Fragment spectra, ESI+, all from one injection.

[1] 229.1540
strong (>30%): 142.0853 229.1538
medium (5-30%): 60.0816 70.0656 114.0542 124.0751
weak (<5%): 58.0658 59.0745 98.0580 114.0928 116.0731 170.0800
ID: Tentatively Tmap, CC(C(=O)N1CCCC1C(=O)[O-])[N+](C)(C)C or a related isomer (C11H21N2O3, [M]+). Likely class: Carboxylic acids and derivatives. Eluted at 14.7 min.
Assigned peaks: 229.1538: C11H21N2O3+ precursor; 170.0800: C8H12NO3+ (C3H9N lost); 142.0853: C7H12NO2+ (C4H9NO lost); 124.0751: C7H10NO+; 114.0542: C5H8NO2+; 70.0656: C4H8N+; 60.0816: C3H10N+; 58.0658: C3H8N+
Possible structures for C11H20N2O3 [M]+ (probability): 41% Tmap, CC(C(=O)N1CCCC1C(=O)[O-])[N+](C)(C)C; 59% not listed

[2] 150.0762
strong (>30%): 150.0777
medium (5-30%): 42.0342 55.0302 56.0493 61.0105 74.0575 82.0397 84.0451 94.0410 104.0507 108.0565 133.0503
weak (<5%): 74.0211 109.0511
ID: Neutral losses: NH3 to 133.0503. Formula candidates: C6H8N5+, score 0.69. Top candidate: [M+H]+ of C6H7N5. If C6H8N5+: fragment formulas: 133.0503 C6H5N4+, 109.0511 C4H5N4+, 108.0565 C5H6N3+, 94.0410 C4H4N3+, 82.0397 C3H4N3+, 56.0493 C3H6N+, 55.0302 C2H3N2+, 42.0342 C2H4N+. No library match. Eluted at 14.8 min.

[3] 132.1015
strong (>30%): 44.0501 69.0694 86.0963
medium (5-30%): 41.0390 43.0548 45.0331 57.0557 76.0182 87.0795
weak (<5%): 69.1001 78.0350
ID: Tentatively Leucine, CC(C)CC(N)C(=O)O or a related isomer (C6H13NO2, [M+H]+). Likely class: Carboxylic acids and derivatives. Eluted at 14.7 min.
Assigned peaks: 87.0795: C5H11O+ (CH3NO lost); 86.0963: C5H12N+ (CH2O2 lost); 69.0694: C5H9+ (CH5NO2 lost); 45.0331: C2H5O+ (C4H9NO lost); 44.0501: C2H6N+ (C4H8O2 lost); 43.0548: C3H7+ (C3H7NO2 lost); 41.0390: C3H5+ (C3H9NO2 lost)
Possible structures for C6H13NO2 [M+H]+ (probability): 62% Leucine, CC(C)CC(N)C(=O)O; 13% Isoleucine, CCC(C)C(N)C(=O)O; 25% not listed

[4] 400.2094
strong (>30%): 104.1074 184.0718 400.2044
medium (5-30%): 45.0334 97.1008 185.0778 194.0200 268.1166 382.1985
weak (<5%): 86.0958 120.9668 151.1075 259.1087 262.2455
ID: A weak lead: LPC 8:0;O, C16H34NO8P, [M+H]+. Eluted at 14.8 min.
Assigned peaks: 382.1985: C16H33NO7P+ (H2O lost); 268.1166: C13H18NO5+; 194.0200: C5H9NO5P+; 184.0718: C5H15NO4P+; 104.1074: C5H14NO+; 97.1008: C7H13+; 45.0334: C2H5O+

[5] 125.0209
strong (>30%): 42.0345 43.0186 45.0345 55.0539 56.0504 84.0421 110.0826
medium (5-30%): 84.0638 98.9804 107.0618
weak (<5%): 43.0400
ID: Composition C4H6NaO3+; not identified further. Another ion of the same compound would help confirm this. Much of the strong signal is not assigned to this ion. Eluted at 15.1 min.

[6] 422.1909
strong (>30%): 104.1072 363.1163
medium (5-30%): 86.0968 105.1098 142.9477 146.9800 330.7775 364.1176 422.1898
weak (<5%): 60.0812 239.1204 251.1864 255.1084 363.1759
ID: A weak lead: LPC 8:0;O, C16H34NO8P, [M+Na]+. Eluted at 14.8 min.
Assigned peaks: 422.1898: C16H34NNaO8P+ precursor; 363.1163: C13H25NaO8P+ (C3H9N lost); 104.1072: C5H14NO+; 86.0968: C5H12N+

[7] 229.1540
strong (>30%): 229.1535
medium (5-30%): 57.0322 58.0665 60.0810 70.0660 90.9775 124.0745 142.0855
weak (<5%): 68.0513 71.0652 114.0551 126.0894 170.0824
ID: Tentatively Tmap, CC(C(=O)N1CCCC1C(=O)[O-])[N+](C)(C)C or a related isomer (C11H21N2O3, [M]+). Likely class: Carboxylic acids and derivatives. Eluted at 14.1 min.
Assigned peaks: 229.1535: C11H21N2O3+ precursor; 170.0824: C8H12NO3+ (C3H9N lost); 142.0855: C7H12NO2+ (C4H9NO lost); 124.0745: C7H10NO+; 114.0551: C5H8NO2+; 70.0660: C4H8N+; 60.0810: C3H10N+; 58.0665: C3H8N+; 57.0322: C3H5O+
Possible structures for C11H20N2O3 [M]+ (probability): 39% Tmap, CC(C(=O)N1CCCC1C(=O)[O-])[N+](C)(C)C; 61% not listed

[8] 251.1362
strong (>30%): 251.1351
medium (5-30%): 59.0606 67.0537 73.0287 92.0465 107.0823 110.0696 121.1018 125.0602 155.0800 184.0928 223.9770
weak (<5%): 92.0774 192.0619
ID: Neutral losses: C3H9N to 192.0619. By mass alone: 121.1018 C9H13+, 73.0287 C3H5O2+, 59.0606 C2H7N2+. No confident formula. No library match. Eluted at 15.1 min.

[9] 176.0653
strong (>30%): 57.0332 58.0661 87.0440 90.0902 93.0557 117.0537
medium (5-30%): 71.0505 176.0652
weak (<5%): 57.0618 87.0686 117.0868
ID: By mass alone: 117.0537 C5H9O3+. Formula candidates: C5H10N3O4+, score 0.20. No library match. Eluted at 14.5 min.

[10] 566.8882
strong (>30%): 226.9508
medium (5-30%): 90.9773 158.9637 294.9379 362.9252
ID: Reads as inorganic or metal-containing ion. Eluted at 14.1 min.

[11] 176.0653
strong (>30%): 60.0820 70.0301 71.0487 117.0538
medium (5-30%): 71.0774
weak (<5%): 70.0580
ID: By mass alone: 117.0538 C5H9O3+. Formula candidates: C5H10N3O4+, score 0.22. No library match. Eluted at 13.9 min.

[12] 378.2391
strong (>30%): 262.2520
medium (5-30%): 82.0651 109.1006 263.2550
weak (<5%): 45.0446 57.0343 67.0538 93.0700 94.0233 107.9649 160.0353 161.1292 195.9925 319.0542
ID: Composition C18H37NO5P+; not identified further. Eluted at 15.1 min.

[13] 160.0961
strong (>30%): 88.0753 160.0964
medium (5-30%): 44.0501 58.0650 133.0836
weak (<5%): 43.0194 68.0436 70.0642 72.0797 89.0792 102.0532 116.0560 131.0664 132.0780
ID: Likely Betonicine, C[N+]1(C)CC(O)CC1C(=O)[O-] (C7H13NO3, [M+H]+). Eluted at 14.4 min.
Assigned peaks: 160.0964: C7H14NO3+ precursor; 88.0753: C4H10NO+ (C3H4O2 lost); 72.0797: C4H10N+ (C3H4O3 lost); 70.0642: C4H8N+ pyrrolinium (proline/pyrrolidine immonium); 58.0650: C3H8N+ dimethyliminium; 44.0501: C2H6N+
Possible structures (probability): 83% Betonicine, C[N+]1(C)CC(O)CC1C(=O)[O-] as [M+H]+; 5% 4-methyl-1,4-oxazepane-6-carboxylic acid, CN1CCOCC(C(=O)O)C1 as [M+H]+; 4% 4-hydroxy-1,1-dimethyl-3-pyrrolidin-1-iumcarboxylic acid, C[N+]1(C)CC(O)C(C(=O)O)C1 as [M]+; 8% not listed

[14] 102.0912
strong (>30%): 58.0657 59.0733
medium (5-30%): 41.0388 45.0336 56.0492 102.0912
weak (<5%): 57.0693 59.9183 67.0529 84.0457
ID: Likely Glycine betaine aldehyde, C[N+](C)(C)CC=O or a close isomer (C5H12NO, [M]+). Eluted at 14.7 min.
Assigned peaks: 102.0912: C5H12NO+ precursor; 67.0529: C5H7+ (H2O + NH3 lost); 58.0657: C3H8N+ (C2H4O lost); 56.0492: C3H6N+ (C2H6O lost); 45.0336: C2H5O+ (C3H7N lost); 41.0388: C3H5+ (C2H7NO lost)
Possible structures for C5H12NO [M]+ (probability): 46% Glycine betaine aldehyde, C[N+](C)(C)CC=O; 54% not listed

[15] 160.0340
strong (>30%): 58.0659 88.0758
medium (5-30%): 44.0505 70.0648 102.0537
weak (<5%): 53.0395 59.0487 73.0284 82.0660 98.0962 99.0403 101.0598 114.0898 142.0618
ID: No confident formula. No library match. Eluted at 14.8 min.

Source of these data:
Source: Homo sapiens
Mass spectrometer: 6545 Q-TOF LC/MS
Dataset: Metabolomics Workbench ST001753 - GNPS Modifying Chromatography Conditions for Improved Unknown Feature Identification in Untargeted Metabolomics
Tags: GNPS
Accession: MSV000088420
